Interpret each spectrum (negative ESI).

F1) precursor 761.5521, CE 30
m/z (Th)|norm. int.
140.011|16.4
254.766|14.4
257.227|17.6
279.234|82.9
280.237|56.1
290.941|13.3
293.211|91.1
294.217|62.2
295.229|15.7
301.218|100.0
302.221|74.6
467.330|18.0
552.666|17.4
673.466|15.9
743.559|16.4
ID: Best ion formula, uncertain: C41H79NO9P-. The selected precursor is its M+1 isotope peak. The spectrum may be mixed. It comes off at 537 s.

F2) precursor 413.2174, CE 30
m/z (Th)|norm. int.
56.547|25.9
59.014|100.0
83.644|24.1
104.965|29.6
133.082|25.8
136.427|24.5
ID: Best ion formula, uncertain: C21H33O8-. A better scan would help confirm this. Much of the strong signal is not assigned to this ion. The spectrum may be mixed. It comes off at 537 s.

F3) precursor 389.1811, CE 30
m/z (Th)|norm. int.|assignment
59.014|100.0|C2H3O2-
81.771|6.5|
116.507|5.6|
127.501|5.1|
329.164|7.8|
ID: The ion is C18H29O9-. Estimated probability 0.97. The spectrum may be mixed. It comes off at 538 s.

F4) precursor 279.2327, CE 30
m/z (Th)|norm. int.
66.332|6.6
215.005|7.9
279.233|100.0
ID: The ion is C18H31O2-. A better scan would help confirm this. It comes off at 538 s.

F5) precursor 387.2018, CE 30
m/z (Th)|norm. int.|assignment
54.948|13.3|
59.014|100.0|C2H3O2-
87.009|16.9|C3H3O3-
89.882|15.5|
127.078|14.1|
128.173|13.2|
375.133|16.0|
387.204|29.8|C19H31O8- (precursor)
ID: Best ion formula, uncertain: C19H31O8-. Estimated probability 0.65. The spectrum may be mixed. It comes off at 538 s.

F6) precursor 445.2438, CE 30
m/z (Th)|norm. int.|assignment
59.014|100.0|C2H3O2-
87.009|22.2|C3H3O3-
95.999|15.9|
105.859|15.7|
143.072|17.1|C7H11O3-
160.192|15.3|
334.199|18.1|
414.294|18.0|
445.244|27.3|C22H37O9- (precursor)
ID: Best ion formula, uncertain: C22H37O9-. A better scan would help confirm this. Estimated probability 0.89. The spectrum may be mixed. It comes off at 538 s.

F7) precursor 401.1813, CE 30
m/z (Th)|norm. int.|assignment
59.014|100.0|C2H3O2-
80.448|15.4|
121.743|16.0|
124.822|17.7|
147.336|15.6|
158.162|15.6|
175.955|17.0|
ID: Best ion formula, uncertain: C19H29O9-. A better scan would help confirm this. Estimated probability 0.89. The spectrum may be mixed. It comes off at 539 s.

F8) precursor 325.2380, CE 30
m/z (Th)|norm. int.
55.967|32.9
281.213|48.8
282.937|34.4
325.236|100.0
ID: Best ion formula, uncertain: C19H33O4-. The spectrum may be mixed. It comes off at 539 s.

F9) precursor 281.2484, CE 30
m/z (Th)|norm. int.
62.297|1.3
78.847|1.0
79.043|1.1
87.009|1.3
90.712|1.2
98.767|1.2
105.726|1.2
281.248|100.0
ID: Best ion formula, uncertain: C18H33O2-. Another ion of the same compound would help confirm this. It comes off at 539 s.

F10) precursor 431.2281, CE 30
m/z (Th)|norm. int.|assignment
59.014|100.0|C2H3O2-
65.590|15.7|
87.009|27.6|C3H3O3-
236.591|15.3|
369.955|16.1|
ID: Best ion formula, uncertain: C21H35O9-. Estimated probability 0.72. It comes off at 540 s.

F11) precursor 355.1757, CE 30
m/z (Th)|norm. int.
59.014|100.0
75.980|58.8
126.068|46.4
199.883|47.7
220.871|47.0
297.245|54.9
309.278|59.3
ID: Best ion formula, uncertain: C18H27O7-. A better scan would help confirm this. The spectrum may be mixed. It comes off at 540 s.

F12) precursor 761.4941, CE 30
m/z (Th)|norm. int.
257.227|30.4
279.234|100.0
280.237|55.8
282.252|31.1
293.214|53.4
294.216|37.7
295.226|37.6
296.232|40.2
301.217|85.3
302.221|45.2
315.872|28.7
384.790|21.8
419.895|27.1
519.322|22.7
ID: The ion is C43H71NO8P-. The selected precursor is its M+1 isotope peak. It comes off at 540 s.

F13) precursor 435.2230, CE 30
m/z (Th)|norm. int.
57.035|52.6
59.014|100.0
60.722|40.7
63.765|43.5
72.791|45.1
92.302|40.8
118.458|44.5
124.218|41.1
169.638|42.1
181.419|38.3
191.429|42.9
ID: Best ion formula, uncertain: C20H35O10-. A better scan would help confirm this. Much of the strong signal is not assigned to this ion. The spectrum may be mixed. It comes off at 540 s.

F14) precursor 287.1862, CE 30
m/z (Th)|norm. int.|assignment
59.014|100.0|C2H3O2-
79.114|3.1|
87.009|6.1|C3H3O3-
95.978|3.3|
185.961|3.5|
197.036|3.1|
203.974|10.8|
227.971|16.8|
287.187|5.7|C15H27O5- (precursor)
ID: Best ion formula, uncertain: C15H27O5-. Another ion of the same compound would help confirm this. Estimated probability 0.83. The spectrum may be mixed. It comes off at 540 s.

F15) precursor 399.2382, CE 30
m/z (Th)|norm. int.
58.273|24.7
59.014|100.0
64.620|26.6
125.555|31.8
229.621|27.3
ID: The ion is C21H35O7-. A better scan would help confirm this. Much of the strong signal is not assigned to this ion. The spectrum may be mixed. It comes off at 540 s.

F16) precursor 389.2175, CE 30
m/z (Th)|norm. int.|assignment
59.014|100.0|C2H3O2-
87.009|11.2|C3H3O3-
169.866|5.1|
ID: Best ion formula, uncertain: C19H33O8-. Estimated probability 0.66. The spectrum may be mixed. It comes off at 540 s.

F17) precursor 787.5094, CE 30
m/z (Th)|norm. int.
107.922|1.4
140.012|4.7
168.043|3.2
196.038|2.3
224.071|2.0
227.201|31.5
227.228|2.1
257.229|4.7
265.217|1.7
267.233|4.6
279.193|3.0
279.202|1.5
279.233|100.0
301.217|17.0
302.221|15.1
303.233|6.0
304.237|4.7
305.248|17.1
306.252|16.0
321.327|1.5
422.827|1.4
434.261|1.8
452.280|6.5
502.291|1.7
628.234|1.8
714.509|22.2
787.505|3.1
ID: [M-H]- of PE 40:8, C45H74NO8P. The selected precursor is its M+1 isotope peak. Estimated probability 0.91. It comes off at 540 s.

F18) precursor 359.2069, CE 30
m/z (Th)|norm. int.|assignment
59.014|100.0|C2H3O2-
87.009|13.2|C3H3O3-
87.524|10.5|
108.270|10.2|
ID: The ion is C18H31O7-. Estimated probability 0.98. The spectrum may be mixed. It comes off at 541 s.

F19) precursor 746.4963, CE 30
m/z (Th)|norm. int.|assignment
227.202|16.6|C14H27O2-
241.217|32.6|C15H29O2-
253.218|7.3|
267.233|100.0|C17H31O2-
268.238|10.0|
281.249|39.6|C18H33O2-
487.079|4.7|
518.770|4.7|
673.535|9.6|
746.505|31.8|C39H73NO10P- (precursor)
ID: Ion C39H73NO10P-, likely [M-H]- of C39H74NO10P; structure open. Class: Glycerophospholipids. Estimated probability 0.84. It comes off at 541 s.

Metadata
Organism or sample type: Caenorhabditis elegans
Acquired on: Thermo Orbitrap ID-X Tribrid
Preparation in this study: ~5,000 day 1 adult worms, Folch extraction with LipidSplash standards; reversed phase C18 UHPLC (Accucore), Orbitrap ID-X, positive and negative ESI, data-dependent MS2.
Material: whole worms (day 1 adults)
Time: day 1 adult
Method: negative mode lipidomics, C18
Genotype: wild type
Medium: NGM plates with OP50, 51 mM NaCl
Project: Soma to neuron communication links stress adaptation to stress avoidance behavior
